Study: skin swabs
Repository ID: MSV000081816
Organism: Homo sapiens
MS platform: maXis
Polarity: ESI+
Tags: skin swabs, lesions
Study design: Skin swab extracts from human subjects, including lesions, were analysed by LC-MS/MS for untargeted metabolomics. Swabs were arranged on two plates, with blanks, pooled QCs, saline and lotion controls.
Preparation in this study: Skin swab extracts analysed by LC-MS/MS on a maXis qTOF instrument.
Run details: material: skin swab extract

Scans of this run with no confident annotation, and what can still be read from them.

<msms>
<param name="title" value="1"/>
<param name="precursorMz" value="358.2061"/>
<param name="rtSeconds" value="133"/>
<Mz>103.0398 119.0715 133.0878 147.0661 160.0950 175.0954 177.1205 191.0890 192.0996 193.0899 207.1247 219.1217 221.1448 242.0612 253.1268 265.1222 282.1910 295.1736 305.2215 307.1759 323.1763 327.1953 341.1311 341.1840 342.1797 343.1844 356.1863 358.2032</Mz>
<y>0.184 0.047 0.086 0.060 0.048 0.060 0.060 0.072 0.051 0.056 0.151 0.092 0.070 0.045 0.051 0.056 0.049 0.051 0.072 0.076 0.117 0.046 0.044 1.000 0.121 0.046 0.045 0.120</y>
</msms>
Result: Tentative composition C15H28N5O5+. (p = 0.58).
Peaks:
  103.0398 C4H7O3+
  119.0715 C5H11O3+
  175.0954 C8H15O4+
  219.1217 C10H19O5+
  253.1268 C11H17N4O3+
  282.1910 C13H24N5O2+ (loss of C2H4O3)
  295.1736 C14H23N4O3+ (loss of CH5NO2)
  341.1840 C15H25N4O5+ (loss of NH3)
  342.1797 C14H24N5O5+ (loss of CH4)

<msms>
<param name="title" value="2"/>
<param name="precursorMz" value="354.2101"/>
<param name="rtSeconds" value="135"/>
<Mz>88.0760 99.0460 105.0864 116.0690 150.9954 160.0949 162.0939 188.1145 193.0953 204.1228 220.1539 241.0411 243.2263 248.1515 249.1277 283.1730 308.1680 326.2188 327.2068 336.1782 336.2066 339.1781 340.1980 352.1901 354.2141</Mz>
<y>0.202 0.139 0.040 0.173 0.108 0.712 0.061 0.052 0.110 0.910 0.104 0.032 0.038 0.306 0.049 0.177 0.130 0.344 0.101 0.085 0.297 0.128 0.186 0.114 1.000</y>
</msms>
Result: C15H32NO8+; most likely C15H31NO8 as [M+H]+. No structure assigned. (p = 0.90).
Peaks:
  88.0760 C4H10NO+
  116.0690 C5H10NO2+
  160.0949 C7H14NO3+
  204.1228 C9H18NO4+
  220.1539 C10H22NO4+
  248.1515 C11H22NO5+
  283.1730 C12H27O7+ (loss of C3H5NO)
  308.1680 C13H26NO7+ (loss of C2H6O)
  326.2188 C14H32NO7+ (loss of CO)
  340.1980 C14H30NO8+ (loss of CH2)
  354.2141 C15H32NO8+ precursor

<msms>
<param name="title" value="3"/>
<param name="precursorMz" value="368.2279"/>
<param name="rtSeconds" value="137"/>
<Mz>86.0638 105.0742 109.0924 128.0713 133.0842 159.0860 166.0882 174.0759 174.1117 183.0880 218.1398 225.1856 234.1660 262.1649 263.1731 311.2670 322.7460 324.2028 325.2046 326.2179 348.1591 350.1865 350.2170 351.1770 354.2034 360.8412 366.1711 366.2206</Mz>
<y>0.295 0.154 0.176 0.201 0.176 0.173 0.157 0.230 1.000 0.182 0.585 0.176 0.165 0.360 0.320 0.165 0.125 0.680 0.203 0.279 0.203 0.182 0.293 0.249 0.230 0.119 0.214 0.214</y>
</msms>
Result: Tentatively heptaethylene glycol, OCCOCCOCCOCCOCCOCCOCCO or a related isomer (C14H30O8, [M+CH3CN+H]+). This ion alone may not settle the call. (p = 0.56).
Peaks:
  128.0713 C6H10NO2+
  133.0842 C6H13O3+
  174.0759 C7H12NO4+
  174.1117 C8H16NO3+
  218.1398 C10H20NO4+
  225.1856 C14H25O2+
  262.1649 C12H24NO5+
  324.2028 C14H30NO7+ (loss of C2H4O)
  326.2179 C14H32NO7+ (loss of C2H2O)
  350.2170 C16H32NO7+ (loss of H2O)

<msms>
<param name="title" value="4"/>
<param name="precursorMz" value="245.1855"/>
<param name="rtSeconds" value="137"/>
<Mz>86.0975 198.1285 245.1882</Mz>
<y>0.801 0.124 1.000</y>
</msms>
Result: Tentatively Leucylleucine, CC(C)CC(N)C(=O)NC(CC(C)C)C(=O)O or a related isomer (C12H24N2O3, [M+H]+). A better scan would help confirm this. (p = 0.67).
Peaks:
  86.0975 C5H12N+
  245.1882 C12H25N2O3+ precursor
Structure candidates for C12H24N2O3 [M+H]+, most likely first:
  35% Leucylleucine, CC(C)CC(N)C(=O)NC(CC(C)C)C(=O)O
  4% H-Leu-Ile-OH, CCC(C)C(NC(=O)C(N)CC(C)C)C(=O)O
  61% none of these

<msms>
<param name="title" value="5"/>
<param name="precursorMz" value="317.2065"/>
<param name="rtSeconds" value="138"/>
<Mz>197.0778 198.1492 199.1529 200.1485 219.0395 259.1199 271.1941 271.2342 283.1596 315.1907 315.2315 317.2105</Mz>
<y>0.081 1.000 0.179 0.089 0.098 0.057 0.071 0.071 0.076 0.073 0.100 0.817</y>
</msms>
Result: Tentative composition C15H29N2O5+. This ion alone may not settle the call. (p = 0.62).
Peaks:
  198.1492 C11H20NO2+

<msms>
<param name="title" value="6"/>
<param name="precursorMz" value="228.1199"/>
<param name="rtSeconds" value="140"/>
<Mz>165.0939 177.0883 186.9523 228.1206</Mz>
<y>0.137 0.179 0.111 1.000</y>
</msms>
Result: Ion formula C9H19NNaO4+; adduct and structure open. This ion alone may not settle the call.

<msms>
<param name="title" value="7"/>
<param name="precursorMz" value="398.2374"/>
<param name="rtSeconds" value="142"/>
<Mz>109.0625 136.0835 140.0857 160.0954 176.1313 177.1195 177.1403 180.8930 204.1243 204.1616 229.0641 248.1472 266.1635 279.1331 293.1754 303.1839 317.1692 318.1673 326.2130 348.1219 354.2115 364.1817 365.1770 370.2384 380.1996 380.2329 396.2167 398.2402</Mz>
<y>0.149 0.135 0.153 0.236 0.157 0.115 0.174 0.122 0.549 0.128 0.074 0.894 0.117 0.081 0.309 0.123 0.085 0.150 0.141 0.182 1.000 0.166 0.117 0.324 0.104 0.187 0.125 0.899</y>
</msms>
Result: C17H36NO9+; most likely C17H35NO9 as [M+H]+. No structure assigned. A better scan would help confirm this. (p = 0.87).
Peaks:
  160.0954 C7H14NO3+
  204.1243 C9H18NO4+
  248.1472 C11H22NO5+
  326.2130 C14H32NO7+ (loss of C3H4O2)
  354.2115 C15H32NO8+ (loss of C2H4O)
  398.2402 C17H36NO9+ precursor
Structure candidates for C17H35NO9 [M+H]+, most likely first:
  10% O=CN(CCOCCOCCOCCO)CCOCCOCCOCCO (in silico)
  90% none of these

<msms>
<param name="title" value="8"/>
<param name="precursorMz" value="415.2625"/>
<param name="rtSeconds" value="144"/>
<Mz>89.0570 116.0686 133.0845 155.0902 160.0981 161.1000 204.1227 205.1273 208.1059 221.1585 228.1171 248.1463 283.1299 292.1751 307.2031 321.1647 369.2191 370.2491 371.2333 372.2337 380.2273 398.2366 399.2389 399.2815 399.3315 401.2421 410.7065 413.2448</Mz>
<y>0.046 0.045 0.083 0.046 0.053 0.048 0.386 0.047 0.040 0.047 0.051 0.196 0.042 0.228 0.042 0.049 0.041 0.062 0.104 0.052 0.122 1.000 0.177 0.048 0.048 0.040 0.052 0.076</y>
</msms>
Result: Tentative composition C17H39N2O9+. This ion alone may not settle the call. (p = 0.80).
Peaks:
  116.0686 C5H10NO2+
  133.0845 C6H13O3+
  160.0981 C7H14NO3+
  204.1227 C9H18NO4+
  369.2191 C15H33N2O8+ (loss of C2H6O)
  380.2273 C17H34NO8+ (loss of H2O + NH3)
  398.2366 C17H36NO9+ (loss of NH3)
